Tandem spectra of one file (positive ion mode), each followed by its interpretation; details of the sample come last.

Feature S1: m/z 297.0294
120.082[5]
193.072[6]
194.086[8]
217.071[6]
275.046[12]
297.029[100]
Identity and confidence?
Ion formula C13H10N2NaO3S+; adduct and structure open. Observed at 3.1 min.

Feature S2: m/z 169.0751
115.054[38] (C9H7+ loss of C2H2N2)
140.046[4]
141.053[4]
142.062[11]
169.075[100] (C11H9N2+ (precursor))
Identity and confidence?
Tentatively Norharman, c1ccc2c(c1)[nH]c1cnccc12 (C11H8N2, [M+H]+). Confidence 0.53. Observed at 3.5 min.
Ranked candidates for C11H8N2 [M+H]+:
- Norharman, c1ccc2c(c1)[nH]c1cnccc12: 0.53
- 5-Carboline, c1ccc2c(c1)[nH]c1ccncc12: 0.04
- none of these: 0.43

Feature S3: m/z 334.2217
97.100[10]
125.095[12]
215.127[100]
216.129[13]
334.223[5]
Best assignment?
Formula candidates: C16H32NO6+ (score 0.62, explains 77%). Assuming C16H32NO6+: main product ions: 215.127 C11H19O4+, 125.095 C8H13O+, 97.100 C7H13+. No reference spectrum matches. Observed at 3.8 min.

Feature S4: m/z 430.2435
99.042[10] (C5H7O2+)
102.090[9] (C5H12NO+)
115.039[15] (C5H7O3+ (piece *C(=O)CCC(=O)OC))
123.116[9] (C9H15+)
159.065[36] (C7H11O4+ (piece *CCOC(=O)CCC(=O)OC))
160.067[5]
176.092[6] (C7H14NO4+)
216.122[100] (C10H18NO4+)
217.125[18]
242.143[11]
430.239[10] (C21H36NO8+ (precursor))
Identity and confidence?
Likely COC(=O)CCC(=O)OCCN1C(C)(C)CC(OC(=O)CCC(=O)OC)CC1(C)C (C21H35NO8, [M+H]+). Likely class: Carboxylic acids and derivatives. Confidence 0.78. Observed at 4.1 min.
Ranked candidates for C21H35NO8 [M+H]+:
- COC(=O)CCC(=O)OCCN1C(C)(C)CC(OC(=O)CCC(=O)OC)CC1(C)C: 0.78
- none of these: 0.22

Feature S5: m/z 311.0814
92.047[5]
108.044[36] (C6H6NO+)
127.050[6] (C5H7N2O2+ loss of C7H8N2O2S)
141.053[8]
154.059[15] (C6H8N3O2+ (piece *Nc1cc(OC)nc(OC)n1))
155.068[10]
156.011[39] (C6H6NO2S+ (piece *S(=O)(=O)c1ccc(N)cc1))
156.076[100] (C6H10N3O2+ (piece *Nc1cc(OC)nc(OC)n1))
157.078[7]
173.058[15]
218.022[12]
230.080[6]
245.104[13] (C12H13N4O2+ loss of H2O2S)
311.079[17] (C12H15N4O4S+ (precursor))
What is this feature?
Likely Sulfadimethoxine, COc1cc(NS(=O)(=O)c2ccc(N)cc2)nc(OC)n1 (C12H14N4O4S, [M+H]+). Likely class: Benzene and substituted derivatives. Confidence 0.78. Observed at 4.8 min.
Ranked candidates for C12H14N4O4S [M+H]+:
- Sulfadimethoxine, COc1cc(NS(=O)(=O)c2ccc(N)cc2)nc(OC)n1: 0.78
- sulphamoprine, COc1cc(OC)nc(NS(=O)(=O)c2ccc(N)cc2)n1: 0.09
- Sulfadoxine, COc1ncnc(NS(=O)(=O)c2ccc(N)cc2)c1OC: 0.05
- none of these: 0.08

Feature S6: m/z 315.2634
155.143[16] (C10H19O+ loss of C7H16N2O2)
212.200[100] (C13H26NO+ loss of C4H9NO2)
213.205[12]
Identity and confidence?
Tentatively 2-[3-(decanoylamino)propyl-dimethylazaniumyl]acetate, CCCCCCCCCC(=O)NCCC[N+](C)(C)CC(=O)[O-] (C17H34N2O3, [M+H]+). Confidence 0.54. Observed at 5.4 min.
Ranked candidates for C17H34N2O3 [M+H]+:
- 2-[3-(decanoylamino)propyl-dimethylazaniumyl]acetate, CCCCCCCCCC(=O)NCCC[N+](C)(C)CC(=O)[O-]: 0.54
- none of these: 0.46

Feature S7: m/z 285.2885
183.174[10] (C12H23O+ loss of C5H14N2)
240.232[100] (C15H30NO+ loss of C2H7N)
241.235[18]
285.289[7] (C17H37N2O+ (precursor))
Best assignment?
[M+H]+ of C17H36N2O; probably N-[3-(Dimethylamino)propyl]dodecanamide, CCCCCCCCCCCC(=O)NCCCN(C)C or a near isomer. Likely class: Fatty Acyls. Confidence 0.90. Observed at 6.3 min.
Ranked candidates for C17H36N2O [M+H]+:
- N-[3-(Dimethylamino)propyl]dodecanamide, CCCCCCCCCCCC(=O)NCCCN(C)C: 0.90
- none of these: 0.10

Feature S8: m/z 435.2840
109.100[4] (C8H13+)
121.039[15] (C6H5N2O+)
125.096[7] (C8H13O+)
139.049[100] (C6H7N2O2+)
140.053[6]
171.103[7] (C9H15O3+)
279.233[4] (C18H31O2+ loss of C6H8N2O3)
417.274[12] (C24H37N2O4+ loss of H2O)
435.283[41] (C24H39N2O5+ (precursor))
Identity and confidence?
C24H39N2O5+; most likely C24H38N2O5 as [M+H]+. No structure assigned. Confidence 0.83. Observed at 6.4 min.
Ranked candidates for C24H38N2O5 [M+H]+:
- O=C(O)CCCCCCCCCCCCCCCCC(=O)Nc1ncccc1C(=O)O (in silico): 0.11
- none of these: 0.89

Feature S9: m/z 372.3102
253.215[24] (C16H29O2+ loss of C5H13NO2)
254.217[4]
254.247[6] (C16H32NO+ loss of C5H10O3)
268.262[100] (C17H34NO+ loss of C4H8O3)
269.266[29]
What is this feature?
Tentative composition C21H42NO4+. Confidence 0.60. Observed at 6.9 min.

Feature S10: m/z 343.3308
255.231[82] (C16H31O2+ loss of C4H12N2)
256.236[16]
282.278[100] (C18H36NO+ loss of C2H7NO)
283.281[16]
326.305[15] (C20H40NO2+ loss of NH3)
Best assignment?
C20H43N2O2+; most likely C20H42N2O2 as [M+H]+. No structure assigned. Confidence 0.96. Observed at 7.6 min.
Ranked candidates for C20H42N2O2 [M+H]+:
- N-[2-(2-hydroxyethylamino)ethyl]hexadecanamide, CCCCCCCCCCCCCCCC(=O)NCCNCCO: 0.30
- CCCCCCCCCCCCCCCC(=O)N(CCN)CCO (in silico): 0.09
- none of these: 0.61

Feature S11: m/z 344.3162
255.231[100] (C16H31O2+ loss of C4H11NO)
256.234[19]
282.277[66] (C18H36NO+ loss of C2H6O2)
283.280[15]
326.303[7] (C20H40NO2+ loss of H2O)
344.314[11] (C20H42NO3+ (precursor))
Identity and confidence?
Tentative composition C20H42NO3+. Confidence 0.74. Observed at 7.6 min.

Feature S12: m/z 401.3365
281.246[100] (C18H33O2+ loss of C4H12N2O2)
282.252[20]
282.274[21]
283.280[10]
What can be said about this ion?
C22H45N2O4+; most likely C22H44N2O4 as [M+H]+. No structure assigned. Confidence 0.72. Observed at 7.6 min.
Ranked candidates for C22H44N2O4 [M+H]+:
- CCCCCCCCCCCCCCCC(=O)NCCN(CCO)CC(=O)O: 0.46
- none of these: 0.54

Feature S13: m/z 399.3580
281.247[13] (C18H33O2+ loss of C5H14N2O)
296.295[100] (C19H38NO+ loss of C4H9NO2)
297.297[21]
Which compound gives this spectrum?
[M+H]+ of C23H46N2O3; probably pendecamaine, CCCCCCCCCCCCCCCC(=O)NCCC[N+](C)(C)CC(=O)[O-] or a near isomer. Likely class: Carboxylic acids and derivatives. Confidence 0.80. Observed at 7.7 min.
Ranked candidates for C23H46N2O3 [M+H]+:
- pendecamaine, CCCCCCCCCCCCCCCC(=O)NCCC[N+](C)(C)CC(=O)[O-]: 0.80
- none of these: 0.20

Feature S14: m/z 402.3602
283.265[100] (C18H35O2+ loss of C5H13NO2)
284.266[33]
402.358[11] (C23H48NO4+ (precursor))
What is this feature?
[M]+ of C23H48NO4; probably 2-hexadecanoyloxyethyl-bis(2-hydroxyethyl)-methylazanium, CCCCCCCCCCCCCCCC(=O)OCC[N+](C)(CCO)CCO or a near isomer. Confidence 0.70. Observed at 8.1 min.
Ranked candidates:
- 2-hexadecanoyloxyethyl-bis(2-hydroxyethyl)-methylazanium, CCCCCCCCCCCCCCCC(=O)OCC[N+](C)(CCO)CCO as [M]+: 0.70
- 2-[2-[2-(methylamino)ethoxy]ethoxy]ethyl hexadecanoate, CCCCCCCCCCCCCCCC(=O)OCCOCCOCCNC as [M+H]+: 0.03
- none of these: 0.27

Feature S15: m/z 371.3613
283.262[20] (C18H35O2+ loss of C4H12N2)
309.278[9]
310.309[100] (C20H40NO+ loss of C2H7NO)
311.313[27]
354.333[20] (C22H44NO2+ loss of NH3)
355.339[5]
371.359[4] (C22H47N2O2+ (precursor))
Best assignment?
C22H47N2O2+; most likely C22H46N2O2 as [M+H]+. No structure assigned. Confidence 0.99. Observed at 8.3 min.
Ranked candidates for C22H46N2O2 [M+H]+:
- N-[2-(2-hydroxyethylamino)ethyl]octadecanamide, CCCCCCCCCCCCCCCCCC(=O)NCCNCCO: 0.30
- N-(2-aminoethyl)-N-(2-hydroxyethyl)octadecanamide, CCCCCCCCCCCCCCCCCC(=O)N(CCN)CCO: 0.03
- none of these: 0.67

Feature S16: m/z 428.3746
309.279[100] (C20H37O2+ loss of C5H13NO2)
310.282[19]
428.374[11] (C25H50NO4+ (precursor))
Annotation?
Tentatively CCCCCCCCC=CCCCCCCCC(=O)OCC[N+](C)(CCO)CCO or a related isomer (C25H50NO4, [M]+). Confidence 0.59. Observed at 8.3 min.
Ranked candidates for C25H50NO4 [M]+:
- CCCCCCCCC=CCCCCCCCC(=O)OCC[N+](C)(CCO)CCO: 0.59
- none of these: 0.41

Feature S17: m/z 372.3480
283.263[100] (C18H35O2+ loss of C4H11NO)
284.266[15]
310.310[16] (C20H40NO+ loss of C2H6O2)
311.312[5]
313.273[7] (C19H37O3+ loss of C3H9N)
372.347[17] (C22H46NO3+ (precursor))
Annotation?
C22H46NO3+; most likely C22H45NO3 as [M+H]+. No structure assigned. Confidence 0.82. Observed at 8.3 min.
Ranked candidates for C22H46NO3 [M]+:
- 2-hexadecanoyloxyethyl-(2-hydroxyethyl)-dimethylazanium, CCCCCCCCCCCCCCCC(=O)OCC[N+](C)(C)CCO: 0.11
- none of these: 0.89

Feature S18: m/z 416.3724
297.278[100] (C19H37O2+ loss of C5H13NO2)
298.280[22]
416.372[12] (C24H50NO4+ (precursor))
Identity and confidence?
Tentative composition C24H50NO4+. Confidence 0.75. Observed at 8.4 min.
Ranked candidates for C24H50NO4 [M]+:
- CCCCCCCCCCCCCCCCC(=O)OCC[N+](C)(CCO)CCO (in silico): 0.11
- none of these: 0.89

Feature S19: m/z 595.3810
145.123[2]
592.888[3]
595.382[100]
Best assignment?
Tentative composition C33H55O9+. A better scan would help confirm this. Observed at 8.4 min.

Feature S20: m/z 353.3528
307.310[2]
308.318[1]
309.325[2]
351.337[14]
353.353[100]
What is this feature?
Tentative composition C22H45N2O+. Observed at 8.5 min.

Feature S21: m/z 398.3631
309.278[100] (C20H37O2+ loss of C4H11NO)
310.281[20]
398.362[10] (C24H48NO3+ (precursor))
What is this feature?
Tentatively CCCCCCCCC=CCCCCCCCC(=O)OCC[N+](C)(C)CCO or a related isomer (C24H48NO3, [M]+). Likely class: Fatty Acyls. Confidence 0.58. Observed at 8.5 min.
Ranked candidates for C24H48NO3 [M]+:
- CCCCCCCCC=CCCCCCCCC(=O)OCC[N+](C)(C)CCO: 0.58
- none of these: 0.42

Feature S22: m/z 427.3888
309.276[16] (C20H37O2+ loss of C5H14N2O)
324.325[100] (C21H42NO+ loss of C4H9NO2)
325.328[25]
Identity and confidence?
Tentatively carboxymethyl-dimethyl-[3-(octadecanoylamino)propyl]azanium, CCCCCCCCCCCCCCCCCC(=O)NCCC[N+](C)(C)CC(=O)[O-] or a related isomer (C25H50N2O3, [M+H]+). Confidence 0.68. Observed at 8.6 min.
Ranked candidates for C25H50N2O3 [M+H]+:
- carboxymethyl-dimethyl-[3-(octadecanoylamino)propyl]azanium, CCCCCCCCCCCCCCCCCC(=O)NCCC[N+](C)(C)CC(=O)[O-]: 0.68
- CC(C)CCCCCCCCCCCCCCC(=O)NCCC[N+](C)(C)CC(=O)[O-]: 0.06
- none of these: 0.26

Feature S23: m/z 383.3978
283.261[7]
297.277[15]
324.325[100] (C21H42NO+ loss of C3H9N)
325.330[23]
326.333[5]
Which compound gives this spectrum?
Tentatively trimethyl-[3-(octadecanoylamino)propyl]azanium, CCCCCCCCCCCCCCCCCC(=O)NCCC[N+](C)(C)C or a related isomer (C24H51N2O, [M]+). Likely class: Fatty Acyls. Confidence 0.51. Observed at 8.6 min.
Ranked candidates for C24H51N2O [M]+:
- trimethyl-[3-(octadecanoylamino)propyl]azanium, CCCCCCCCCCCCCCCCCC(=O)NCCC[N+](C)(C)C: 0.42
- trimethyl-[2-[methyl(octadecanoyl)amino]ethyl]azanium, CCCCCCCCCCCCCCCCCC(=O)N(C)CC[N+](C)(C)C: 0.04
- none of these: 0.54

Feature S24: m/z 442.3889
309.278[100] (C20H37O2+ loss of C6H15NO2)
310.282[24]
442.389[15] (C26H52NO4+ (precursor))
Best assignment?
Tentative composition C26H52NO4+. A better scan would help confirm this. Confidence 0.86. Observed at 8.8 min.

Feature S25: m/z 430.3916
311.296[100] (C20H39O2+ loss of C5H13NO2)
312.298[29]
430.389[12] (C25H52NO4+ (precursor))
What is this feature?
Tentatively bis(2-hydroxyethyl)-methyl-(2-octadecanoyloxyethyl)azanium, CCCCCCCCCCCCCCCCCC(=O)OCC[N+](C)(CCO)CCO or a related isomer (C25H52NO4, [M]+). Confidence 0.62. Observed at 8.9 min.
Ranked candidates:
- bis(2-hydroxyethyl)-methyl-(2-octadecanoyloxyethyl)azanium, CCCCCCCCCCCCCCCCCC(=O)OCC[N+](C)(CCO)CCO as [M]+: 0.62
- 2-(2-prop-2-enoxyethoxy)ethyl octadecanoate, C=CCOCCOCCOC(=O)CCCCCCCCCCCCCCCCC as [M+NH4]+: 0.04
- 2-[2-[2-(methylamino)ethoxy]ethoxy]ethyl octadecanoate, CCCCCCCCCCCCCCCCCC(=O)OCCOCCOCCNC as [M+H]+: 0.03
- none of these: 0.31

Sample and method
Species named by the depositors: Homo sapiens
Instrument: maXis
This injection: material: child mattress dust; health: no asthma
Title: Mattress Dust
Tags: asthma
